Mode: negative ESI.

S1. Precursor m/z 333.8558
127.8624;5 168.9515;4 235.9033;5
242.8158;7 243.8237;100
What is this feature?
Likely inorganic or metal-containing ion. A better scan would help confirm this. It comes off at 28.1 min. Energy setting: 21.5.

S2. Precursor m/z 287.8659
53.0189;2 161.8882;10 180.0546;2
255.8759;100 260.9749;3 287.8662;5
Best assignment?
Likely inorganic or metal-containing ion. A better scan would help confirm this. It comes off at 28.1 min. Energy setting: 21.5.

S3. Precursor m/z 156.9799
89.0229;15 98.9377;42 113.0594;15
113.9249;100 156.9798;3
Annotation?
Likely inorganic or metal-containing ion. It comes off at 28.1 min. Energy setting: 21.5.

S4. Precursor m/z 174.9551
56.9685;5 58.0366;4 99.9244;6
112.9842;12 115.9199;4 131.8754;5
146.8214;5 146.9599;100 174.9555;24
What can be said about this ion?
Likely inorganic or metal-containing ion. A better scan would help confirm this. It comes off at 28.1 min. Energy setting: 21.5.

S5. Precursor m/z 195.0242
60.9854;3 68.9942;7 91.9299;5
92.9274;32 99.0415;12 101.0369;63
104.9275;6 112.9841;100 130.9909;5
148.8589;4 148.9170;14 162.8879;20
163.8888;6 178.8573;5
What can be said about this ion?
Likely inorganic or metal-containing ion. The spectrum may be mixed. It comes off at 28.1 min. Energy setting: 21.5.

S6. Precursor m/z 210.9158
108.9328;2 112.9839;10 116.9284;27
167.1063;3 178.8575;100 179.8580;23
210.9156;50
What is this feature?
Likely inorganic or metal-containing ion. The spectrum may be mixed. It comes off at 28.1 min. Energy setting: 21.5.

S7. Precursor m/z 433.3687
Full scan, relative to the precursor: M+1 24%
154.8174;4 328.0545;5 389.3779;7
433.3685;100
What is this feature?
Best ion formula, uncertain: C28H49O3-. It comes off at 28.1 min. Energy setting: 21.5.

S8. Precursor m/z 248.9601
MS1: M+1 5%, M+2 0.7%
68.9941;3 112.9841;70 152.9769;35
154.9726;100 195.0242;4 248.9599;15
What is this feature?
Likely inorganic or metal-containing ion. It comes off at 28.1 min. Energy setting: 21.5.

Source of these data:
Organism: Solanum lycopersicum
Instrument: Thermo Q Exactive Plus Orbitrap
Preparation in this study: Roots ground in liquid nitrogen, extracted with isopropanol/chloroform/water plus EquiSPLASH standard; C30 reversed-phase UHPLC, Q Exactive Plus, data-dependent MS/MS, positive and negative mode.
Sample: extract: isopropanol/chloroform/methanol lipid extraction; method: C30 reversed phase, negative mode; strain: Moneymaker; treatment: control (no waterlogging); material: roots
Title: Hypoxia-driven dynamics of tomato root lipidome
